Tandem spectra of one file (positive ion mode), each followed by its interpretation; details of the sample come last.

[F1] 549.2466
1. m_z=137.060; int=272; ann=C8H9O2+
2. m_z=161.060; int=356; ann=C10H9O2+
3. m_z=199.073; int=240; ann=C11H12NaO2+
4. m_z=260.080; int=197; ann=C16H13NaO2+•
5. m_z=276.079; int=246; ann=C18H12O3+•
6. m_z=291.102; int=831
7. m_z=323.128; int=999; ann=C20H19O4+
8. m_z=345.105; int=394
9. m_z=425.189; int=219
10. m_z=447.181; int=359
Call: [M+Na]+ of C30H38O8, probably COc1cc(C2Oc3c(OC)cc(C=CCOC(=O)CC(C)C)cc3C2COC(=O)CC(C)C)ccc1O. Class: 2-arylbenzofuran flavonoids. Confidence 0.74. tR 7.0 min.
Chance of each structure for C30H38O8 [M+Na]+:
  COc1cc(C2Oc3c(OC)cc(C=CCOC(=O)CC(C)C)cc3C2COC(=O)CC(C)C)ccc1O (0.74)
  not listed (0.26)

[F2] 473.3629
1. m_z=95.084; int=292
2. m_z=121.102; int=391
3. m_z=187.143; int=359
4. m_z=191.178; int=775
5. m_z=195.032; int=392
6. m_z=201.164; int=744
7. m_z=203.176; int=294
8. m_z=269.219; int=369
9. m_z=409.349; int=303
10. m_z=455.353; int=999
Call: Ion formula C30H49O4+; adduct and structure open. Much of the strong signal is not assigned to this ion. tR 7.0 min.

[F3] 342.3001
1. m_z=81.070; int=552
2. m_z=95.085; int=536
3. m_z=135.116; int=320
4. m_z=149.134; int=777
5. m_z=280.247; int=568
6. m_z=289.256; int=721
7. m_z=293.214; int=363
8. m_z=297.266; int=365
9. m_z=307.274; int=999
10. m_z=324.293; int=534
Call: Ion formula probably C20H40NO3+. tR 7.0 min.

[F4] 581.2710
1. m_z=131.048; int=60; ann=C9H7O+
2. m_z=161.059; int=290; ann=C10H9O2+
3. m_z=163.074; int=131; ann=C10H11O2+
4. m_z=193.085; int=724
5. m_z=291.104; int=96
6. m_z=318.215; int=66
7. m_z=323.134; int=71; ann=C13H23O9+
8. m_z=364.223; int=56
9. m_z=393.178; int=95
10. m_z=581.270; int=999; ann=precursor
Call: [M+Na]+ of C31H42O9; best candidate, uncertain: COc1cc(C(OC)C(COC(=O)CC(C)C)Oc2ccc(C=CCOC(=O)CC(C)C)cc2OC)ccc1O. Confidence 0.50. tR 7.1 min.
Chance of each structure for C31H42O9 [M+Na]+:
  COc1cc(C(OC)C(COC(=O)CC(C)C)Oc2ccc(C=CCOC(=O)CC(C)C)cc2OC)ccc1O (0.50)
  not listed (0.50)

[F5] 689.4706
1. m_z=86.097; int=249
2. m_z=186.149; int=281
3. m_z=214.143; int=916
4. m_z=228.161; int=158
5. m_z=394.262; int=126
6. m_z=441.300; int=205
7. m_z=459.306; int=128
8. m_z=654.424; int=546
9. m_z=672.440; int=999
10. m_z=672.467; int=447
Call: Losses from the precursor: NH3 to 672.440. Low-mass fragments fit 86.097 C5H12N+. Commonly read as 86.097 (leucine or isoleucine immonium), though other structures fit. tR 7.0 min.

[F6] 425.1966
1. m_z=137.060; int=659; ann=C8H9O2+
2. m_z=161.060; int=336; ann=C10H9O2+
3. m_z=199.075; int=199; ann=C13H11O2+
4. m_z=203.085; int=187; ann=C16H11+
5. m_z=231.080; int=303; ann=C17H11O+ (C8H18O5 lost)
6. m_z=259.074; int=303
7. m_z=260.083; int=196; ann=C18H12O2+•
8. m_z=263.109; int=203; ann=C18H15O2+ (C7H14O4 lost)
9. m_z=291.103; int=999; ann=C19H15O3+ (C6H14O3 lost)
10. m_z=323.129; int=372; ann=C20H19O4+ (C5H10O2 lost)
Call: C25H29O6+; most likely C25H28O6 as [M+H]+. No structure assigned. Class: 2-arylbenzofuran flavonoids. Confidence 0.75. tR 7.0 min.
Chance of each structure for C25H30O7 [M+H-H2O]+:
  COc1cc(C2Oc3c(OC)cc(C=CCO)cc3C2COC(=O)CC(C)C)ccc1O (in silico) (0.11)
  not listed (0.89)

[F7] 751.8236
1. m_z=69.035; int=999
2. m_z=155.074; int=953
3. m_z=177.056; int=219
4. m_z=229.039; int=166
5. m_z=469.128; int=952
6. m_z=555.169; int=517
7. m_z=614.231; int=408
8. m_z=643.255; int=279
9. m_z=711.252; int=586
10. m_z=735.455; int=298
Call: Low-mass fragments fit 69.035 C4H5O+. tR 7.1 min.

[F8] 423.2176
1. m_z=135.044; int=94; ann=C8H7O2+
2. m_z=149.059; int=249; ann=C9H9O2+
3. m_z=173.094; int=136
4. m_z=191.107; int=999; ann=C12H15O2+
5. m_z=215.106; int=106; ann=C14H15O2+
6. m_z=221.117; int=217; ann=C13H17O3+
7. m_z=299.094; int=131; ann=C17H15O5+ (C9H16 lost)
8. m_z=311.093; int=108; ann=C18H15O5+ (C8H16 lost)
9. m_z=367.153; int=497; ann=C22H23O5+ (C4H8 lost)
10. m_z=423.213; int=382; ann=precursor
Call: Tentatively 1-Methoxyficifolinol, COc1c(CC=C(C)C)c(O)cc2c1C1Oc3cc(O)c(CC=C(C)C)cc3C1CO2 or a related isomer (C26H30O5, [M+H]+). Class: Isoflavonoids. Confidence 0.51. tR 7.0 min.
Chance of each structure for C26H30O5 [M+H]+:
  1-Methoxyficifolinol, COc1c(CC=C(C)C)c(O)cc2c1C1Oc3cc(O)c(CC=C(C)C)cc3C1CO2 (0.18)
  COc1c2c(cc(O)c1CC=C(C)C)OCC(c1ccc(O)c(CC=C(C)C)c1O)=C2 (0.05)
  not listed (0.77)

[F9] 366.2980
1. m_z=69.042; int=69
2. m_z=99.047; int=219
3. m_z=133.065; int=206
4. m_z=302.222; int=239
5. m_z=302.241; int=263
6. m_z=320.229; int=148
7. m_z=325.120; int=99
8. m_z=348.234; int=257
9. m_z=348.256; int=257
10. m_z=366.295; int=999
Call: Ion formula C20H41NNaO3+; adduct and structure open. This ion alone may not settle the call. tR 6.9 min.

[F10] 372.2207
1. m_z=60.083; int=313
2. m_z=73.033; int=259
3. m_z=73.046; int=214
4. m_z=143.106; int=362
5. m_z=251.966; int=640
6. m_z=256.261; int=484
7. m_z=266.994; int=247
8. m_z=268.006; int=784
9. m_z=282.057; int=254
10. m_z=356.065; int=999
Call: Not annotated. tR 6.9 min.

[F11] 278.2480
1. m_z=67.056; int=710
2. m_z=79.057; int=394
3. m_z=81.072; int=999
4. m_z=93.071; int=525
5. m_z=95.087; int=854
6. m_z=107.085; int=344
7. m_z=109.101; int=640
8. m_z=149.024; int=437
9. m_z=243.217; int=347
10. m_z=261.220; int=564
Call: Ion formula probably C18H32NO+. This ion alone may not settle the call. tR 7.1 min.

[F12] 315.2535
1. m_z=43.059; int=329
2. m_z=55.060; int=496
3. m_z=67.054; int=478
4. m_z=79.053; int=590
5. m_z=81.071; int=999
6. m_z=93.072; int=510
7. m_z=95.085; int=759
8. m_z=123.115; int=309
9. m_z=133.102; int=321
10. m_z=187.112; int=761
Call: C18H35O4+; most likely C18H34O4 as [M+H]+. No structure assigned. Much of the strong signal is not assigned to this ion. tR 6.9 min.

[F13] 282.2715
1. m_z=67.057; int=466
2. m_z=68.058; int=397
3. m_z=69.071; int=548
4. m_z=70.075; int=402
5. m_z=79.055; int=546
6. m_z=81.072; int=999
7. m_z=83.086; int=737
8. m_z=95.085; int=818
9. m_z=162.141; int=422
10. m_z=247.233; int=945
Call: Low-mass fragments fit 79.055 C6H7+. tR 7.1 min.

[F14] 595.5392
1. m_z=245.227; int=178; ann=C18H29+
2. m_z=263.237; int=276; ann=C18H31O+
3. m_z=280.264; int=999; ann=C18H34NO+
4. m_z=296.259; int=48; ann=C18H34NO2+
5. m_z=297.264; int=49
6. m_z=298.270; int=34
Call: Ion formula probably C36H71N2O4+. Confidence 0.65. tR 7.1 min.

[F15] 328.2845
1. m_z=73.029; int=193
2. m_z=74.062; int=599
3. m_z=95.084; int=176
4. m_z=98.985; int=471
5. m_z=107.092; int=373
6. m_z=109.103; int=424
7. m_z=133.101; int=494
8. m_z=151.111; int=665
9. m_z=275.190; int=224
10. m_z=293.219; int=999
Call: Ion formula C19H38NO3+; adduct and structure open. Much of the strong signal is not assigned to this ion. tR 7.0 min.

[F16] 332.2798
1. m_z=67.055; int=360; ann=C5H7+
2. m_z=79.057; int=254
3. m_z=81.071; int=870; ann=C6H9+
4. m_z=93.069; int=302; ann=C7H9+
5. m_z=95.085; int=540; ann=C7H11+
6. m_z=135.080; int=528; ann=C9H11O+ (C9H27NO3 lost)
7. m_z=141.089; int=305
8. m_z=149.130; int=366
9. m_z=261.219; int=300
10. m_z=279.230; int=999; ann=C18H31O2+ (2 H2O + NH3 lost)
Call: Ion formula probably C18H38NO4+. Confidence 0.73. tR 6.9 min.

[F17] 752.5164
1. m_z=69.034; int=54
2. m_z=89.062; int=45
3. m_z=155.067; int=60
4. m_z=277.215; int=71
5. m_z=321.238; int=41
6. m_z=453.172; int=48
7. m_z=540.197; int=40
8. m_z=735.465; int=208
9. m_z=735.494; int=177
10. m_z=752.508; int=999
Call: No confident match or formula. tR 7.1 min.

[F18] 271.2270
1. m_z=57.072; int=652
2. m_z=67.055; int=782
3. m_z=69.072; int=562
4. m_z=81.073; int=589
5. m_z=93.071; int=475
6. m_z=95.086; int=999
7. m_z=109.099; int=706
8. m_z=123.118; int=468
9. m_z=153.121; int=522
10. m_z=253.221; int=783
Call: Ion formula C16H31O3+; adduct and structure open. Much of the strong signal is not assigned to this ion. tR 7.1 min.

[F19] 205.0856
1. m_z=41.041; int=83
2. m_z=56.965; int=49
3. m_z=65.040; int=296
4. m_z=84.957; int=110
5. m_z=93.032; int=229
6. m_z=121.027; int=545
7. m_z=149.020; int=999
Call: Ion formula C12H13O3+; adduct and structure open. A better scan would help confirm this. Much of the strong signal is not assigned to this ion. tR 7.0 min.

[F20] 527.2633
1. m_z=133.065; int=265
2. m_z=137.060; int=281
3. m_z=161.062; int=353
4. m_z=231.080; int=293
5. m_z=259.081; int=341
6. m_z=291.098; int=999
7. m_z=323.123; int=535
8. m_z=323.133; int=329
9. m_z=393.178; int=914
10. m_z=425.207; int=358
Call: Ion formula probably C30H39O8+. A better scan would help confirm this. Much of the strong signal is not assigned to this ion. tR 7.1 min.

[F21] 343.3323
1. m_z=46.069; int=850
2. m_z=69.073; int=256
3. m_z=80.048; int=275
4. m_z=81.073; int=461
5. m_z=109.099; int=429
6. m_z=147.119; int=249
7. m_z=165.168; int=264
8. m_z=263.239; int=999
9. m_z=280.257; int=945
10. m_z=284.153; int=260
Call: Ion formula probably C20H43N2O2+. Much of the strong signal is not assigned to this ion. tR 7.1 min.

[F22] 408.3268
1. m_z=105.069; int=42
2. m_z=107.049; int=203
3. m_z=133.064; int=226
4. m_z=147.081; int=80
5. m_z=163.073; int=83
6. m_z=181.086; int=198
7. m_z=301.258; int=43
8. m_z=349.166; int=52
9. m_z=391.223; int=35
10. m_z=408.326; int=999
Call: Low-mass fragments fit 105.069 C8H9+. tR 6.9 min.

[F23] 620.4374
1. m_z=89.061; int=93; ann=C4H9O2+
2. m_z=133.086; int=130; ann=C6H13O3+
3. m_z=177.111; int=61; ann=C8H17O4+
4. m_z=233.192; int=74
5. m_z=277.216; int=170; ann=C18H29O2+
6. m_z=279.231; int=53; ann=C18H31O2+
7. m_z=321.247; int=50; ann=C23H31N+•
8. m_z=491.293; int=72
9. m_z=603.411; int=381; ann=C32H59O10+ (NH3 lost)
10. m_z=620.433; int=999; ann=precursor
Call: [M+NH4]+ of C32H58O10; best candidate, uncertain: Igepal CA, CC(C)(C)CC(C)(C)c1ccc(OCCOCCOCCOCCOCCOCCOCCOCCOCCO)cc1. Class: Benzene and substituted derivatives. Confidence 0.64. tR 7.1 min.
Chance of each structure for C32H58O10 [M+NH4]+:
  Igepal CA, CC(C)(C)CC(C)(C)c1ccc(OCCOCCOCCOCCOCCOCCOCCOCCOCCO)cc1 (0.64)
  CCCCCCCCc1ccc(OCCOCCOCCOCCOCCOCCOCCOCCOCCO)cc1 (0.06)
  not listed (0.30)

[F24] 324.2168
1. m_z=46.068; int=285
2. m_z=67.055; int=122; ann=C5H7+
3. m_z=69.073; int=82
4. m_z=81.068; int=45
5. m_z=149.022; int=999; ann=C8H5O3+ (C10H25NO lost)
6. m_z=162.062; int=63
7. m_z=292.106; int=339
Call: Ion formula probably C18H30NO4+. Class: Benzene and substituted derivatives. Confidence 0.74. tR 7.1 min.

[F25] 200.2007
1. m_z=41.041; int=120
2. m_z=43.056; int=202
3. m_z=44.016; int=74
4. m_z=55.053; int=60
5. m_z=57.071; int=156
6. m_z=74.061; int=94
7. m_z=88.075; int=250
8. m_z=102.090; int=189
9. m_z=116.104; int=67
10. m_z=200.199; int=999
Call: Ion formula C12H26NO+; adduct and structure open. A better scan would help confirm this. tR 7.1 min.

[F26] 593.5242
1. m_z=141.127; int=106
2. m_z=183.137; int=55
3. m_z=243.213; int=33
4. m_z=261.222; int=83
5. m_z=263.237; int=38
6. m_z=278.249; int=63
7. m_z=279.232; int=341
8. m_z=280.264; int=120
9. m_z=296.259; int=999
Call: Candidate ion formulas, none certain: C36H69N2O4+ (score 0.39, explains 89%). tR 7.1 min.

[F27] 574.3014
1. m_z=167.070; int=402; ann=C9H11O3+
2. m_z=191.069; int=580; ann=C11H11O3+
3. m_z=199.075; int=318; ann=C13H11O2+
4. m_z=261.091; int=267; ann=C18H13O2+
5. m_z=279.224; int=247
6. m_z=289.085; int=626; ann=C19H13O3+
7. m_z=321.113; int=999
8. m_z=353.138; int=982; ann=C21H21O5+
9. m_z=455.208; int=804; ann=C26H31O7+ (C5H13NO2 lost)
10. m_z=574.305; int=281; ann=precursor
Call: C31H44NO9+; most likely C31H40O9 as [M+NH4]+. No structure assigned. Class: 2-arylbenzofuran flavonoids. Confidence 0.97. tR 6.9 min.
Chance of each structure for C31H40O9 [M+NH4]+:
  COc1cc(C2Oc3c(OC)cc(C=CCOC(=O)CC(C)C)cc3C2COC(=O)CC(C)C)cc(OC)c1O (in silico) (0.16)
  COc1cc(C2Oc3cc(C=CCOC(=O)CC(C)C)cc(C)c3OC2COC(=O)CC(C)C)cc(OC)c1O (0.03)
  not listed (0.81)

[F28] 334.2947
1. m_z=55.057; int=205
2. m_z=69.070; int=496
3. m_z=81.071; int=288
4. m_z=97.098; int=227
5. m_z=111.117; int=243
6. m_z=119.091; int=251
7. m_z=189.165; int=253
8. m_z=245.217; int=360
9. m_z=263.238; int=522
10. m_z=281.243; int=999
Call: C18H40NO4+; most likely C18H36O4 as [M+NH4]+. No structure assigned. tR 7.1 min.

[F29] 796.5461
1. m_z=89.060; int=53; ann=C4H9O2+
2. m_z=121.101; int=22; ann=C9H13+
3. m_z=133.082; int=23
4. m_z=137.064; int=59
5. m_z=211.093; int=44
6. m_z=233.191; int=85; ann=C16H25O+
7. m_z=277.214; int=152; ann=C18H29O2+
8. m_z=299.202; int=35; ann=C20H27O2+
9. m_z=779.512; int=213; ann=C40H75O14+ (NH3 lost)
10. m_z=796.545; int=999; ann=precursor
Call: [M+NH4]+ of C40H74O14; best candidate, uncertain: Triton X-100.13, CC(C)(C)CC(C)(C)c1ccc(OCCOCCOCCOCCOCCOCCOCCOCCOCCOCCOCCOCCOCCO)cc1. A better scan would help confirm this. Confidence 0.57. tR 7.0 min.
Chance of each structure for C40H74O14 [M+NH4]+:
  Triton X-100.13, CC(C)(C)CC(C)(C)c1ccc(OCCOCCOCCOCCOCCOCCOCCOCCOCCOCCOCCOCCOCCO)cc1 (0.57)
  not listed (0.43)

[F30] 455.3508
1. m_z=80.052; int=209
2. m_z=123.117; int=777; ann=C9H15+
3. m_z=159.127; int=442
4. m_z=175.148; int=309; ann=C13H19+
5. m_z=177.165; int=466; ann=C13H21+
6. m_z=187.148; int=639; ann=C14H19+
7. m_z=191.180; int=807; ann=C14H23+
8. m_z=203.176; int=999
9. m_z=247.170; int=551; ann=C16H23O2+
10. m_z=409.376; int=473
Call: Ion formula C30H47O3+; adduct and structure open. Class: Prenol lipids. Confidence 0.94. tR 7.1 min.
Chance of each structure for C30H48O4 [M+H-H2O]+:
  CC(C)C1(O)CCC2(C(=O)O)CCC3(C)C(=CCC4C5(C)CCC(O)C(C)(C)C5CCC43C)C21 (0.16)
  Echinocystic acid, CC1(C)CCC2(C(=O)O)C(O)CC3(C)C(=CCC4C5(C)CCC(O)C(C)(C)C5CCC43C)C2C1 (0.15)
  Triptotriterpenic acid A, CC1(C(=O)O)CC(O)C2(C)CCC3(C)C(=CCC4C5(C)CCC(O)C(C)(C)C5CCC43C)C2C1 (0.08)
  Pomolic acid, CC1CCC2(C(=O)O)CCC3(C)C(=CCC4C5(C)CCC(O)C(C)(C)C5CCC43C)C2C1(C)O (0.05)
  not listed (0.56)

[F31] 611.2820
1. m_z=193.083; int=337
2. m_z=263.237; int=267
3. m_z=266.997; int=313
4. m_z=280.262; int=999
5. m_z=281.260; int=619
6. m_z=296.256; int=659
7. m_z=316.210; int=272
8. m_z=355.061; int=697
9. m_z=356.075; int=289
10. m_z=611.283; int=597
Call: Ion formula C32H44NaO10+; adduct and structure open. This ion alone may not settle the call. tR 7.0 min.

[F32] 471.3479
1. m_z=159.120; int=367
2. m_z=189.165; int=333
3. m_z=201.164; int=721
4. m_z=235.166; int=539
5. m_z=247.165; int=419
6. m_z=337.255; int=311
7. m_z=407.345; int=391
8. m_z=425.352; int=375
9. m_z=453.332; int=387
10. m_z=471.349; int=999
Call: Ion formula C30H47O4+; adduct and structure open. tR 6.9 min.

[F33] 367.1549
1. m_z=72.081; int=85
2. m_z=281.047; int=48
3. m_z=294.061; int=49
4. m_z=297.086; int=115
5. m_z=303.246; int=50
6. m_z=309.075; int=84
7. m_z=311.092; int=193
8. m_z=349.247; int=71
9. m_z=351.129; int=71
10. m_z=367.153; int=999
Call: Ion formula probably C22H23O5+. This ion alone may not settle the call. tR 7.0 min.

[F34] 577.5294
1. m_z=161.061; int=448; ann=C10H9O2+
2. m_z=162.064; int=196
3. m_z=179.072; int=174
4. m_z=193.086; int=975; ann=C11H13O3+
5. m_z=194.090; int=449
6. m_z=245.226; int=247; ann=C18H29+
7. m_z=263.238; int=474; ann=C18H31O+
8. m_z=280.262; int=999; ann=C18H34NO+
9. m_z=292.106; int=257
10. m_z=394.172; int=212
Call: Ion formula probably C36H69N2O3+. This ion alone may not settle the call. Confidence 0.59. tR 7.1 min.

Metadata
Source given for the study: unidentified soil organisms
Mass spectrometer: TripleTOF 5600
Material: soil
Method: positive mode, TripleTOF 5600
Project: Nitrogen deposition soil samples
